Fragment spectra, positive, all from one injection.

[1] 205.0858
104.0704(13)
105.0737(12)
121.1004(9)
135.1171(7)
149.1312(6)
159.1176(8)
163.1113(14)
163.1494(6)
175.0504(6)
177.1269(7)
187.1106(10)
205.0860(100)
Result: Composition C12H13O3+; not identified further. A better scan would help confirm this. Observed at 1704 s.

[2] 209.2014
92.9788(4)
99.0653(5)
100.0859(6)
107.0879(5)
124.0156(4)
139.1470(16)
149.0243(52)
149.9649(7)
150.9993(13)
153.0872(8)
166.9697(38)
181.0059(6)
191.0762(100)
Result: Low-mass fragments fit 139.1470 C10H19+. Observed at 465 s.

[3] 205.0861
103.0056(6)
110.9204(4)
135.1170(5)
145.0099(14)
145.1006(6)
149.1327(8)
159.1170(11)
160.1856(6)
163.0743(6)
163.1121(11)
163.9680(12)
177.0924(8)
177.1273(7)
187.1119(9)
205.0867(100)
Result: Ion formula probably C12H13O3+. This spectrum alone may not be enough to confirm it. Observed at 1229 s.

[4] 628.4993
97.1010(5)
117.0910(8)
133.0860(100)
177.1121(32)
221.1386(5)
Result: [M+NH4]+ of C32H66O10; a weak lead is CCCCCCCCCCCCCCOCCOCCOCCOCCOCCOCCOCCOCCOCCO or something close to it. Likely class: Organooxygen compounds. Estimated probability 0.50. Observed at 505 s.
Possible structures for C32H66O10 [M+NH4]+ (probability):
0.50 CCCCCCCCCCCCCCOCCOCCOCCOCCOCCOCCOCCOCCOCCO
0.50 other
Peaks:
221.1386: C10H21O5+
177.1121: C8H17O4+
133.0860: C6H13O3+
117.0910: C6H13O2+
97.1010: C7H13+

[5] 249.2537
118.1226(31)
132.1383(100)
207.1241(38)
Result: Low-mass fragments fit 132.1383 C7H18NO+, 118.1226 C6H16NO+. Observed at 432 s.

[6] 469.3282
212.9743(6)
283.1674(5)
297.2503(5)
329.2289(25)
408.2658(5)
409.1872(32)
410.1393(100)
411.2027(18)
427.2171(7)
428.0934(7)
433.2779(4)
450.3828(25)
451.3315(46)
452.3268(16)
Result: Ion formula probably C28H46NaO4+. Another ion of the same compound would help confirm this. Some main peaks are unassigned, so the spectrum may be mixed. Observed at 1326 s.

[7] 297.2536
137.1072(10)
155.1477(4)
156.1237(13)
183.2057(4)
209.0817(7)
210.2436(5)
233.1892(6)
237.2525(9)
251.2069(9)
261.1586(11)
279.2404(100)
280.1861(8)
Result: Likely formula C17H32N2O2 ([M+H]+, ion C17H33N2O2+). Observed at 327 s.

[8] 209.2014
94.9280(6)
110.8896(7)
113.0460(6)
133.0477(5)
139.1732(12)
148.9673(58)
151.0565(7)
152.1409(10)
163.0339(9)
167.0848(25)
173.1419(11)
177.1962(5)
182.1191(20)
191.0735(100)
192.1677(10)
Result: Ion formula probably C13H25N2+. A better scan would help confirm this. Some main peaks are unassigned, so the spectrum may be mixed. Observed at 586 s.

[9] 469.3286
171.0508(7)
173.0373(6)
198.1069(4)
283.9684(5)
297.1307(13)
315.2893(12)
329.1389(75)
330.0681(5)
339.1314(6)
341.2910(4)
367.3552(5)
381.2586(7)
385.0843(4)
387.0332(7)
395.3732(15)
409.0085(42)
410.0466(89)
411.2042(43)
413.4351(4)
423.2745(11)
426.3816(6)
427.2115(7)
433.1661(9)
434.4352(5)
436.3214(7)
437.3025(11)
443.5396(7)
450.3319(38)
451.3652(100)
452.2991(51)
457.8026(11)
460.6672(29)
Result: Ion formula probably C28H46NaO4+. Another ion of the same compound would help confirm this. Some main peaks are unassigned, so the spectrum may be mixed. Observed at 1147 s.

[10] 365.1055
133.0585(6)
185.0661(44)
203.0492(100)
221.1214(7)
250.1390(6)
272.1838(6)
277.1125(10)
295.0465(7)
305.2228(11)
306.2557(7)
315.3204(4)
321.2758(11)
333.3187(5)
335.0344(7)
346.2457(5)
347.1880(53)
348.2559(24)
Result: Ion formula probably C12H22NaO11+. Some main peaks are unassigned, so the spectrum may be mixed. Observed at 182 s.

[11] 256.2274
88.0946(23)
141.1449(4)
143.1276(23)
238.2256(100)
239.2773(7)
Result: Ion formula probably C15H30NO2+. A better scan would help confirm this. Some main peaks are unassigned, so the spectrum may be mixed. Observed at 456 s.

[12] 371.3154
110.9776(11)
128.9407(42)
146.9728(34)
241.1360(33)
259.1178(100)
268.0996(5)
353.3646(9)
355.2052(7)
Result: Composition C22H43O4+; not identified further. A better scan would help confirm this. Some main peaks are unassigned, so the spectrum may be mixed. Observed at 836 s.

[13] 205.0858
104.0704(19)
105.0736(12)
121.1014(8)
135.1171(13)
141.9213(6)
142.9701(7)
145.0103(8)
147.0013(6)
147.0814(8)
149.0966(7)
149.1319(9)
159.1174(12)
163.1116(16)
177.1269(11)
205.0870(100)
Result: Ion formula probably C12H13O3+. A better scan would help confirm this. Observed at 1595 s.

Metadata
Instrument: LTQ Velos ETD
Study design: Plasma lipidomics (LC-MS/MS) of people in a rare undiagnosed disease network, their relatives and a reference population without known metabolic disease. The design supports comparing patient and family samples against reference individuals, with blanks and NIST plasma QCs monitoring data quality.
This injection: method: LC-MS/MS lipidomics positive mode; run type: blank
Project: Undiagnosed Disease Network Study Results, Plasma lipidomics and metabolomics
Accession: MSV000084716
